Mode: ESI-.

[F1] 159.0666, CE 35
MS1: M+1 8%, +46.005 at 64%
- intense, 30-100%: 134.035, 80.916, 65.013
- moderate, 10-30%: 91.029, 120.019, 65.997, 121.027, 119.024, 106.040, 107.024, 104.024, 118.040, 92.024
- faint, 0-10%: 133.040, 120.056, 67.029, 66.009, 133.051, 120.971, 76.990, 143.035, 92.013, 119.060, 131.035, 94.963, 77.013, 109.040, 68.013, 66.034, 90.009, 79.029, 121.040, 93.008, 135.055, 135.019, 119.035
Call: Tentative composition C8H7N4-. A better scan would help confirm this. Much of the strong signal is not assigned to this ion. Retention time: 23.7 min.

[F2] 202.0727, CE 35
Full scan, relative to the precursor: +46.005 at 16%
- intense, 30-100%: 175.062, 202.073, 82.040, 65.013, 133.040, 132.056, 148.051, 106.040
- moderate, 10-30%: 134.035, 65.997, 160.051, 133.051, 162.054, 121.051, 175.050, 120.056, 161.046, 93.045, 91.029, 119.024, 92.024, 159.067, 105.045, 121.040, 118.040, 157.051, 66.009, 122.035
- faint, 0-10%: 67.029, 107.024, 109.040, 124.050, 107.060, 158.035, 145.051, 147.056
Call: Losses from the precursor: HCN to 175.062, HNCO to 159.067, CH3NO to 157.051. Low-mass fragments fit 159.067 C7H11O4-. Formula: undetermined. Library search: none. Retention time: 23.8 min.

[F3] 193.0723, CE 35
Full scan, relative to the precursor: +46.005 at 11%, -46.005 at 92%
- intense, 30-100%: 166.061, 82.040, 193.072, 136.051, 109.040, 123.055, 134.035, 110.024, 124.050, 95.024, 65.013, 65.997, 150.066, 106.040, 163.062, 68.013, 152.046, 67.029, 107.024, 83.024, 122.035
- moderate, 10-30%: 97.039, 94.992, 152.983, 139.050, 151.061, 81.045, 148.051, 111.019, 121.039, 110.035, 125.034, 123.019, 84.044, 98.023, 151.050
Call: Tentative composition C7H13O6-. Another ion of the same compound would help confirm this. Much of the strong signal is not assigned to this ion. Retention time: 23.8 min.

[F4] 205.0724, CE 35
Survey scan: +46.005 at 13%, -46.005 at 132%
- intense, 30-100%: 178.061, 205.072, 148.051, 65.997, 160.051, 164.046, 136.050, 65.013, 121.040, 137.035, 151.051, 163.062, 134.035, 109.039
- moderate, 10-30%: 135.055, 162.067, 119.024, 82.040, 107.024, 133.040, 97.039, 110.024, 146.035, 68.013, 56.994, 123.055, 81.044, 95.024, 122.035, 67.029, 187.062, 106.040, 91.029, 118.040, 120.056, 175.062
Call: Tentative composition C9H9N4O2-. May be an in-source fragment. Retention time: 23.8 min.

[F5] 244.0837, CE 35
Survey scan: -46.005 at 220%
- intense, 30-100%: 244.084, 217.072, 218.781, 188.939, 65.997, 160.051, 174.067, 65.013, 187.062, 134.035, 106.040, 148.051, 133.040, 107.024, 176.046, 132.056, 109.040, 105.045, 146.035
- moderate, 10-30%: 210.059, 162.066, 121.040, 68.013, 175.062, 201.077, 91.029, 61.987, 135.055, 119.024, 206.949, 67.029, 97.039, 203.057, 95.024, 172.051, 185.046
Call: Formula: undetermined. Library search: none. Retention time: 23.8 min.

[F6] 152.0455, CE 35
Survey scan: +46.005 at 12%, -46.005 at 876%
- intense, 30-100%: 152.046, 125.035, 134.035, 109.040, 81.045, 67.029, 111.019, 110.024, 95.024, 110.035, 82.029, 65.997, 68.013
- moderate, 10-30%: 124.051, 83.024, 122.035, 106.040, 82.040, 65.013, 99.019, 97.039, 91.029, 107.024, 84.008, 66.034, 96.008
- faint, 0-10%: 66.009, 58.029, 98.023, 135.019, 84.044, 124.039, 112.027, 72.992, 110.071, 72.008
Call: Tentative composition C6H6N3O2-. Retention time: 24.1 min.

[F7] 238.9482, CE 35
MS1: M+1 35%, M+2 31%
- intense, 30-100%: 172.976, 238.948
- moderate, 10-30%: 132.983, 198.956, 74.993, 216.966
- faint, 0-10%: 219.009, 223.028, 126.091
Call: Reads as inorganic or metal-containing ion. Retention time: 23.7 min.

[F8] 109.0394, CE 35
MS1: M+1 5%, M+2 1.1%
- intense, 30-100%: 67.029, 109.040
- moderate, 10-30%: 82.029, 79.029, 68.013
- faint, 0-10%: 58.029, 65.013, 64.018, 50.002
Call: Losses from the precursor: HCN to 82.029, CH2O to 79.029, C2H2O to 67.029. Formula: undetermined. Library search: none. Retention time: 24.0 min.

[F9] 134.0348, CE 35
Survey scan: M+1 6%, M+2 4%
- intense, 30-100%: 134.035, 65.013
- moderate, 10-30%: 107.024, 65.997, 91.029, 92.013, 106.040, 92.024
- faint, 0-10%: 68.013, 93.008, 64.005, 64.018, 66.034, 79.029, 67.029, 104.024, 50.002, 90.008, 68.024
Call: Losses from the precursor: HCN to 107.024, CO to 106.040, C2H2O to 92.024, HNCO to 91.029. Formula: undetermined. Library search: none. Retention time: 23.7 min.

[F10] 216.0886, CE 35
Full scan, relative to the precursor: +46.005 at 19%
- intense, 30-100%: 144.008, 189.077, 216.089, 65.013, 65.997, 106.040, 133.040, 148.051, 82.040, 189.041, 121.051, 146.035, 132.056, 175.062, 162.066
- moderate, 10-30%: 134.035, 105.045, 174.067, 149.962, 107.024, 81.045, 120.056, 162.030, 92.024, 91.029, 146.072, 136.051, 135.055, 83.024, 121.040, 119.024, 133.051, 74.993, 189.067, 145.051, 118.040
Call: Tentative composition C10H10N5O-. A better scan would help confirm this. Retention time: 23.8 min.

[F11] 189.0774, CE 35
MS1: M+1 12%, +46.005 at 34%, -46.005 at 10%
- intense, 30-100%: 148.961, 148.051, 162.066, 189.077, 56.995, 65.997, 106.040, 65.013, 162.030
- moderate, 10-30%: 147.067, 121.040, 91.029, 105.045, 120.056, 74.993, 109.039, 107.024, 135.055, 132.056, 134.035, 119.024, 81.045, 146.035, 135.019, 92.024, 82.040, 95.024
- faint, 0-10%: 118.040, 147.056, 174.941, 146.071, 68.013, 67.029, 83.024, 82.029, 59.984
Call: Tentative composition C8H13O5-. A better scan would help confirm this. Much of the strong signal is not assigned to this ion. Retention time: 23.8 min.

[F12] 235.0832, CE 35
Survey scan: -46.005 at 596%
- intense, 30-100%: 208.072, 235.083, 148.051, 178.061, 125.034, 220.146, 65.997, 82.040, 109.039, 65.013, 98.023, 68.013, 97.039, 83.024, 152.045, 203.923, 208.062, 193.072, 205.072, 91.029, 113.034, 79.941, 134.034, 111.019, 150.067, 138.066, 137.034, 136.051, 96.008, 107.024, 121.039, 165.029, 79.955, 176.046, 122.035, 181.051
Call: Tentative composition C10H11N4O3-. A better scan would help confirm this. Retention time: 23.8 min.

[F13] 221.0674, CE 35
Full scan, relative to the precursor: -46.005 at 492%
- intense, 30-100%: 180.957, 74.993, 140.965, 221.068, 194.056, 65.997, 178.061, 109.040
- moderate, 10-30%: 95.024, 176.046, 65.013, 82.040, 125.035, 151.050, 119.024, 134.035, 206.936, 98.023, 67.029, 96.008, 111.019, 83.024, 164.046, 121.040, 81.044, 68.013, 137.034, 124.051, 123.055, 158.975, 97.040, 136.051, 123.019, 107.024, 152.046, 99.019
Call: Tentative composition C8H13O7-. Another ion of the same compound would help confirm this. Much of the strong signal is not assigned to this ion. Retention time: 23.8 min.

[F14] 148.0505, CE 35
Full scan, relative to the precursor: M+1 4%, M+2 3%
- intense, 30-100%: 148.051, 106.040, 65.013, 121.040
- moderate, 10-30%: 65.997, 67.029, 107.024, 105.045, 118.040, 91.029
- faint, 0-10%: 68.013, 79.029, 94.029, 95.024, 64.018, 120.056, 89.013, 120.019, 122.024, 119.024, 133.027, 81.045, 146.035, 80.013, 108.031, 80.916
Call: Losses from the precursor: HCN to 121.040, CH2O to 118.040, C2H2O to 106.040, HNCO to 105.045. Formula: undetermined. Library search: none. Retention time: 24.0 min.

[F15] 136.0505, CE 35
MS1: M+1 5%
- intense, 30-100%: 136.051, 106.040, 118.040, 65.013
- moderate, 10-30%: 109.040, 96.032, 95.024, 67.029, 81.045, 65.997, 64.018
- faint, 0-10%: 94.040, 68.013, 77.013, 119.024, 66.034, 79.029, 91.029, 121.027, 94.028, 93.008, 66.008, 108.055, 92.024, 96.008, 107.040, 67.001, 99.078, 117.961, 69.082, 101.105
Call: Losses from the precursor: H2O to 118.040, HCN to 109.040, CH2O to 106.040, C2H2O to 94.040. Formula: undetermined. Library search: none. Retention time: 23.9 min.

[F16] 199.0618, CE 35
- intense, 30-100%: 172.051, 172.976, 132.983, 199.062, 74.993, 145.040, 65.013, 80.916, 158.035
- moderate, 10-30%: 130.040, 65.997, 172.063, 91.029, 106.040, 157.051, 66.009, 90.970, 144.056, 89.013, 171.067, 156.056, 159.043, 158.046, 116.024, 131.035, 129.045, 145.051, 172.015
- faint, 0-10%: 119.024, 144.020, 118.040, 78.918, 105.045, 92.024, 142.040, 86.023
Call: Losses from the precursor: HCN to 172.051, CO to 171.067, C2H2O to 157.051, HNCO to 156.056. Low-mass fragments fit 158.046 C6H8NO4-, 157.051 C7H9O4-. Formula: undetermined. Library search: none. Retention time: 23.8 min.

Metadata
Mass spectrometer: Q Exactive
Method: HILIC negative mode DDA
Setting: Puget Sound seawater, 8 m depth, summer
Latitude and longitude as deposited: 48.15 N, 123.01 W
Treatment: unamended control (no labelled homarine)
Material: marine particulate matter on filter
Time: 0 hours
Data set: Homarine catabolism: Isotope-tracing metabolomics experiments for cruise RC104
